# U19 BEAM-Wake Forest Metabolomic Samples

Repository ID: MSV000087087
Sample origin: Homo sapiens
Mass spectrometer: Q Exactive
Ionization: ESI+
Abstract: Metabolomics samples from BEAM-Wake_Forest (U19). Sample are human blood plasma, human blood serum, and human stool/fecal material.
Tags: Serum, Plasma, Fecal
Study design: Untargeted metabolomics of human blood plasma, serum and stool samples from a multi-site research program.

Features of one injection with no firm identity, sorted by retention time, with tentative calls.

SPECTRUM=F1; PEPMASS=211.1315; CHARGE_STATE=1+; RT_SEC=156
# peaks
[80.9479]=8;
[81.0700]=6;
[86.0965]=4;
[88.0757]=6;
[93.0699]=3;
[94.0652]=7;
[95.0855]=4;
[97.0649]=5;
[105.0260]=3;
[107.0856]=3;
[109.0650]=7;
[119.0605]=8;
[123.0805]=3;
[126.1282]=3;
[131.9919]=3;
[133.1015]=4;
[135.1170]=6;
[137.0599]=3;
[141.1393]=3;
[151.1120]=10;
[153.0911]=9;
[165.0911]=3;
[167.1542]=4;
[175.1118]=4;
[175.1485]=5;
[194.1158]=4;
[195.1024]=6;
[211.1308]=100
Fragments with one fitting formula: 151.1120 C10H15O+, 141.1393 C8H17N2+, 137.0599 C8H9O2+, 135.1170 C10H15+, 133.1015 C10H13+, 123.0805 C8H11O+, 109.0650 C7H9O+, 107.0856 C8H11+, 97.0649 C6H9O+, 95.0855 C7H11+, 93.0699 C7H9+, 88.0757 C4H10NO+, 86.0965 C5H12N+, 81.0700 C6H9+. No confident formula. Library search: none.

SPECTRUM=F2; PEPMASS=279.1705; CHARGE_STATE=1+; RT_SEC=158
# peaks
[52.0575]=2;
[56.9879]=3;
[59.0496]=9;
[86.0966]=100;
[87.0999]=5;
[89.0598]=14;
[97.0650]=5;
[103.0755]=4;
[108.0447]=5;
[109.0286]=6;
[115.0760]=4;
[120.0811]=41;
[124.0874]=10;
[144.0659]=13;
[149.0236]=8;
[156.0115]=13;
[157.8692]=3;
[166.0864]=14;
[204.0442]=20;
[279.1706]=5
Tentatively H-Leu-Phe-OH, CC(C)CC(N)C(=O)NC(Cc1ccccc1)C(=O)O or a related isomer (C15H22N2O3, [M+H]+). Class: Carboxylic acids and derivatives. Estimated probability 0.60.
Fragment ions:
- 59.0496 C3H7O+
- 86.0966 C5H12N+
- 97.0650 C6H9O+
- 103.0755 C5H11O2+
- 108.0447 C6H6NO+
- 109.0286 C6H5O2+
- 120.0811 C8H10N+
- 144.0659 C6H10NO3+
- 149.0236 C8H5O3+
- 166.0864 C9H12NO2+
- 279.1706 C15H23N2O3+ (precursor)
Structure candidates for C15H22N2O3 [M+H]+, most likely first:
- 9% H-Leu-Phe-OH, CC(C)CC(N)C(=O)NC(Cc1ccccc1)C(=O)O
- 6% H-Phe-Leu-OH, CC(C)CC(NC(=O)C(N)Cc1ccccc1)C(=O)O
- 5% H-Ile-Phe, CCC(C)C(N)C(=O)NC(Cc1ccccc1)C(=O)O
- 80% none of these

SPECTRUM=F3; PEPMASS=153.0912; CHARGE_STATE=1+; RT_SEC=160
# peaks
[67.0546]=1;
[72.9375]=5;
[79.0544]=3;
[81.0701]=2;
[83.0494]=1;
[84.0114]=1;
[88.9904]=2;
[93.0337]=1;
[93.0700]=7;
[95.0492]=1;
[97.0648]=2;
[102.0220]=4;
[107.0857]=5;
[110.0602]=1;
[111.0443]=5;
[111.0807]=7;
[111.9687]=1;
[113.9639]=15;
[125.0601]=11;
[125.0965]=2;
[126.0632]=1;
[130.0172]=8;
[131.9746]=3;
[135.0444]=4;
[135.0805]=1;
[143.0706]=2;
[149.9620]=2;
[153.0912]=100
Likely formula C9H12O2 ([M+H]+, ion C9H13O2+).

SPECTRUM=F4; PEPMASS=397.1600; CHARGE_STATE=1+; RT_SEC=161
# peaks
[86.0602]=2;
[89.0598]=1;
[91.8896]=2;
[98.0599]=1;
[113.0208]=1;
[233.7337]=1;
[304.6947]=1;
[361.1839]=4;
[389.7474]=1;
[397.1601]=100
Neutral losses: HCl to 361.1839. Fragments with one fitting formula: 98.0599 C5H8NO+, 89.0598 C4H9O2+, 86.0602 C4H8NO+. No confident formula. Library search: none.

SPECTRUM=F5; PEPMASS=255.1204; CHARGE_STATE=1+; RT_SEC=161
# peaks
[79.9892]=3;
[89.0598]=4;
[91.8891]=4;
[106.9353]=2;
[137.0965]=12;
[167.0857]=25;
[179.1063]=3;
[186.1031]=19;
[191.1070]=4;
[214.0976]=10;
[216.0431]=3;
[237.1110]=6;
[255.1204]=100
Neutral losses: H2O to 237.1110. Fragments with one fitting formula: 89.0598 C4H9O2+. No confident formula. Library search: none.

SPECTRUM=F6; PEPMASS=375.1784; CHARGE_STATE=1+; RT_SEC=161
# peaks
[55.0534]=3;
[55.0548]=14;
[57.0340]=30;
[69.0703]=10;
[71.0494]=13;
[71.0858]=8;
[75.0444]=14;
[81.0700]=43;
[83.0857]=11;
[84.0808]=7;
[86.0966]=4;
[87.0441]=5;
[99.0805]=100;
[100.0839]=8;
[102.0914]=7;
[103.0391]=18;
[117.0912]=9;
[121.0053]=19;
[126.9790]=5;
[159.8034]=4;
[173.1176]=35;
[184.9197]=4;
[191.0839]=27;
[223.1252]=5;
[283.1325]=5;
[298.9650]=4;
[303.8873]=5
Fragments with one fitting formula: 173.1176 C9H17O3+, 117.0912 C6H13O2+, 103.0391 C4H7O3+, 102.0914 C5H12NO+, 99.0805 C6H11O+, 87.0441 C4H7O2+, 84.0808 C5H10N+, 83.0857 C6H11+, 81.0700 C6H9+, 75.0444 C3H7O2+, 71.0858 C5H11+, 71.0494 C4H7O+, 69.0703 C5H9+, 57.0340 C3H5O+, 55.0548 C4H7+. Candidate ion formulas, none certain: C14H32O9P+ (87% of fragment height). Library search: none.

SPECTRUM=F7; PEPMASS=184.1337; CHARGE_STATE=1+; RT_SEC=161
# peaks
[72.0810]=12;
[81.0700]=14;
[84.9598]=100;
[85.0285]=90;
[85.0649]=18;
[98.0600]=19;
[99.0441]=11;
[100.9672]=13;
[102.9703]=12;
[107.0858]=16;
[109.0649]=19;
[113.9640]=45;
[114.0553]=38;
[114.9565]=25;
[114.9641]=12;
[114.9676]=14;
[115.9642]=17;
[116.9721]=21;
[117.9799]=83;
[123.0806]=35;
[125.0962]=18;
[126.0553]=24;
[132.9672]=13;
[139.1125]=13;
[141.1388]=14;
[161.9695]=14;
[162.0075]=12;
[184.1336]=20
Ion formula probably C10H18NO2+.

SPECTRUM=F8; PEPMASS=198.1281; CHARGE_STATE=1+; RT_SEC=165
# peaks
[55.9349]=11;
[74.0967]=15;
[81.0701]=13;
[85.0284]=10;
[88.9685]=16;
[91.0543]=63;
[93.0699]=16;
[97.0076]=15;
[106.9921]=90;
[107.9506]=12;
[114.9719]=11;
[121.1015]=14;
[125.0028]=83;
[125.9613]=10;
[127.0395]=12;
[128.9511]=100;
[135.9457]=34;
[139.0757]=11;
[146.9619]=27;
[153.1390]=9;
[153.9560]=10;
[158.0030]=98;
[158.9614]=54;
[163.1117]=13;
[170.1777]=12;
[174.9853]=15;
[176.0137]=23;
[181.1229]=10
Ion formula probably C14H16N+. Some main peaks are unassigned, so the spectrum may be mixed.

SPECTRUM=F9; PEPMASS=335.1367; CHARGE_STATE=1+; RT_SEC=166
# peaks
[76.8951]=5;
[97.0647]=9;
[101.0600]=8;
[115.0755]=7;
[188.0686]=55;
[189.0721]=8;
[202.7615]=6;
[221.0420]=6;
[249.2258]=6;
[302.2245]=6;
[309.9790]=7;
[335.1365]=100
Likely formula C18H20N2O3 ([M+Na]+, ion C18H20N2NaO3+). Estimated probability 0.82.
Fragment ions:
- 97.0647 C6H9O+
- 101.0600 C5H9O2+
- 115.0755 C6H11O2+
- 188.0686 C9H11NNaO2+
- 335.1365 C18H20N2NaO3+ (precursor)
Structure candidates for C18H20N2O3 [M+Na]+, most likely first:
- 47% Phe-Phe, NC(Cc1ccccc1)C(=O)NC(Cc1ccccc1)C(=O)O
- 53% none of these

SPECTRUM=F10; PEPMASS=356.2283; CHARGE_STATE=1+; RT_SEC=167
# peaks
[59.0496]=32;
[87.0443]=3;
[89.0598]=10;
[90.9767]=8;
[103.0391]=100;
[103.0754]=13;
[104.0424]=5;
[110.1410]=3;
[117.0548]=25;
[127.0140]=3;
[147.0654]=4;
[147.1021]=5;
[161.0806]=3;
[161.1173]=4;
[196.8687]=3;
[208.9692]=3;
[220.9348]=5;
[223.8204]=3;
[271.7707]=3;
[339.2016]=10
Tentatively CCOC(=O)COCCOCCOCCOCCOCCOC or a related isomer (C15H30O8, [M+NH4]+). Class: Carboxylic acids and derivatives. Estimated probability 0.51.
Fragment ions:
- 59.0496 C3H7O+
- 89.0598 C4H9O2+
- 103.0391 C4H7O3+
- 103.0754 C5H11O2+
- 117.0548 C5H9O3+
- 147.1021 C7H15O3+
- 161.1173 C8H17O3+
- 339.2016 C15H31O8+
Structure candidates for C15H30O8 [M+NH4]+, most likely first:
- 6% CCOCCOCCOCCOCCOCCOCC(=O)OC
- 6% CCOC(=O)COCCOCCOCCOCCOCCOC
- 88% none of these

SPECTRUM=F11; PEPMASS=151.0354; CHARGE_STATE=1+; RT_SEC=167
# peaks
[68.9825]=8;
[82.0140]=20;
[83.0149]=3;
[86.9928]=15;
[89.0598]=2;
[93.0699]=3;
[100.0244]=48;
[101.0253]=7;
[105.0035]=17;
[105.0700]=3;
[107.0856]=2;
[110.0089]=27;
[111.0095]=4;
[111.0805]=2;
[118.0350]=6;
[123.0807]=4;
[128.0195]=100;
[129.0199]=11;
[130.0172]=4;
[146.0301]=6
Likely magnesium adduct ion: MgC5H7N2O2+. Estimated probability 0.79.

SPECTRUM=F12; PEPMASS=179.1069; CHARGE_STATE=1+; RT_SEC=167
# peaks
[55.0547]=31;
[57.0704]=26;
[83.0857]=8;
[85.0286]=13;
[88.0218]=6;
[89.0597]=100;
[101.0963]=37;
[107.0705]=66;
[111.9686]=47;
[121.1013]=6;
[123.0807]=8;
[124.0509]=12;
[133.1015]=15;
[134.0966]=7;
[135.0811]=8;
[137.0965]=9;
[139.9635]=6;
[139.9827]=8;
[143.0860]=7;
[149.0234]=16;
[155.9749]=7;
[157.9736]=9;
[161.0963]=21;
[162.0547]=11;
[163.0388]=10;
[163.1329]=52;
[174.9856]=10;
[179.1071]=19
Composition C11H15O2+; not identified further. May be an in-source fragment.

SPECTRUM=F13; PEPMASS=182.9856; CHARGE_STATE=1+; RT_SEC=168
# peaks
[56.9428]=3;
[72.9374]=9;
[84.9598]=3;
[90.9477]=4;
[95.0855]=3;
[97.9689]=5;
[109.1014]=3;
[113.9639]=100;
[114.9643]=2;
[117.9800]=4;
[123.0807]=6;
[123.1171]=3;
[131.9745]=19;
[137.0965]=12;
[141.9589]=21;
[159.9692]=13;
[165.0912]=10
Likely inorganic or metal-containing ion. Estimated probability 0.80.

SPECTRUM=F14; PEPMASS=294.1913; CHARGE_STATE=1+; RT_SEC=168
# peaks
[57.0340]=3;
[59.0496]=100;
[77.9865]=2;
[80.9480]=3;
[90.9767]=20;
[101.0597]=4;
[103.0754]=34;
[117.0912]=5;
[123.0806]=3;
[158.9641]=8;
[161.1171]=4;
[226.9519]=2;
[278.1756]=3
Ion formula probably C13H28NO6+. Estimated probability 0.57.
Fragment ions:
- 59.0496 C3H7O+
- 103.0754 C5H11O2+
- 117.0912 C6H13O2+
- 161.1171 C8H17O3+
Structure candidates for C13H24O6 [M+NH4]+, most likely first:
- 10% C#COCCOCCOCCOCCOCCOC
- 90% none of these

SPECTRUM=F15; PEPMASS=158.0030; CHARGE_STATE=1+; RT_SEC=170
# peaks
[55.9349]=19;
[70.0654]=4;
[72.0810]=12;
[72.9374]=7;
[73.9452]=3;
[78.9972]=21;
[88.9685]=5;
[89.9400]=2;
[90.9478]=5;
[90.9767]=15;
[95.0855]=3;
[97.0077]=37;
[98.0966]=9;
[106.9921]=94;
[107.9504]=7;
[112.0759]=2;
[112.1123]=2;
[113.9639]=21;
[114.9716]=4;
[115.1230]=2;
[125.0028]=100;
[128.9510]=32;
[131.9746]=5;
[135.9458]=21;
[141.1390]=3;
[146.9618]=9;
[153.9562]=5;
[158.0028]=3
No confident formula. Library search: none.

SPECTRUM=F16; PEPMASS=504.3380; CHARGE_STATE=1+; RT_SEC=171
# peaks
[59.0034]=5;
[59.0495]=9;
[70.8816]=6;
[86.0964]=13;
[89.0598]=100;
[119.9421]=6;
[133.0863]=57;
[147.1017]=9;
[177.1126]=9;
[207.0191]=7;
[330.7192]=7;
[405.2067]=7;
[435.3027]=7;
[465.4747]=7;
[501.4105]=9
Likely formula C22H46O11 ([M+NH4]+, ion C22H50NO11+). Estimated probability 0.89.
Fragment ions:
- 59.0495 C3H7O+
- 89.0598 C4H9O2+
- 133.0863 C6H13O3+
- 147.1017 C7H15O3+
- 177.1126 C8H17O4+
Structure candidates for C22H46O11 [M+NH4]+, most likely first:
- 13% CCOCCOCCOCCOCCOCCOCCOCCOCCOCCOCCO
- 5% OCCOCCOCCOCCOCCCCOCCOCCOCCOCCOCCO
- 82% none of these

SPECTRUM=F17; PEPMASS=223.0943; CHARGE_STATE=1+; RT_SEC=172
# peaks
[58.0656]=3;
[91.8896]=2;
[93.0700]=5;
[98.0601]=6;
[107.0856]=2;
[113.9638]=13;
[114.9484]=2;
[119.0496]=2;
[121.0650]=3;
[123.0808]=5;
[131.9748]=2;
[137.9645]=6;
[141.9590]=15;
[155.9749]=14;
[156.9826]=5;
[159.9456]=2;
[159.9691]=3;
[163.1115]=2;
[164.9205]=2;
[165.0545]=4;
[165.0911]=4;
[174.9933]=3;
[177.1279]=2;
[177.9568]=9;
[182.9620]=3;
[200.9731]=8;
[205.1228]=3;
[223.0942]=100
Likely inorganic or metal-containing ion. Estimated probability 0.80.

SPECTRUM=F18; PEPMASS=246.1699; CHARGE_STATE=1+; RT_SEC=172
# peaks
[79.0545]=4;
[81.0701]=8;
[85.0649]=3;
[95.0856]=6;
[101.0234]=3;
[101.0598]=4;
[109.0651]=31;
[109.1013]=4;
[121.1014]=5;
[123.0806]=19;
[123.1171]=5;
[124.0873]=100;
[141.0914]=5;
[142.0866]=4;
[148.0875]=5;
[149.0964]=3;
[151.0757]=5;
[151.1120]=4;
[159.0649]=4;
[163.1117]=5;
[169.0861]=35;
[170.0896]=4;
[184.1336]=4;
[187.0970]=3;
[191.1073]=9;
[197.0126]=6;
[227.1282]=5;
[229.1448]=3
Likely formula C12H20O4 ([M+NH4]+, ion C12H24NO4+).

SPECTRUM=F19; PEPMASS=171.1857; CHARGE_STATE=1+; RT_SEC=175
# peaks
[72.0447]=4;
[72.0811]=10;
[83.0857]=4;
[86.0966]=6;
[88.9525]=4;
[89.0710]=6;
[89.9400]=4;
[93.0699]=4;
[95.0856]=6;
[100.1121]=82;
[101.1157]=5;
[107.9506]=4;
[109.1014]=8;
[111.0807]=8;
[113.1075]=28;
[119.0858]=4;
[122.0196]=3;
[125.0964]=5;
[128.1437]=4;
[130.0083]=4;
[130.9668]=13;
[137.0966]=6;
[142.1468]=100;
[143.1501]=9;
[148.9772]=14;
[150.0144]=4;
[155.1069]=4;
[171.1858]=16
Likely formula C10H22N2 ([M+H]+, ion C10H23N2+). Estimated probability 0.87.
Fragment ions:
- 72.0811 C4H10N+
- 83.0857 C6H11+
- 86.0966 C5H12N+
- 100.1121 C6H14N+
- 113.1075 C6H13N2+
- 128.1437 C8H18N+
- 171.1858 C10H23N2+ (precursor)
Structure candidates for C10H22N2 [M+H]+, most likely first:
- 17% N,N,N',N'-tetraethylethene-1,2-diamine, CCN(C=CN(CC)CC)CC
- 83% none of these
